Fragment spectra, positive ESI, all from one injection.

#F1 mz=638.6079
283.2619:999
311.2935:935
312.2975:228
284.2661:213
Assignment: Ion formula probably C40H80NO4+. It comes off at 36.3 min.

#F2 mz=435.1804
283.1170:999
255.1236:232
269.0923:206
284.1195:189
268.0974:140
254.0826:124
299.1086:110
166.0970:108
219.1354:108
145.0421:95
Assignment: Ion formula probably C19H27N6O4S+. It comes off at 12.0 min.

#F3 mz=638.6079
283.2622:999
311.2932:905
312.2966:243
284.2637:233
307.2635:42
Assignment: Ion formula probably C40H80NO4+. It comes off at 35.6 min.

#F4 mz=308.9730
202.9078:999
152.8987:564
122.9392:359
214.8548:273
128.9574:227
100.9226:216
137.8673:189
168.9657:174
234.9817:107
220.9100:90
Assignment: Likely inorganic or metal-containing ion. Estimated probability 0.65. It comes off at 39.1 min.

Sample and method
Sample origin: Homo sapiens
Acquired on: 6530 QTOF
Time: 1 h
Study: sildenafil human invitro metabolites as time
Repository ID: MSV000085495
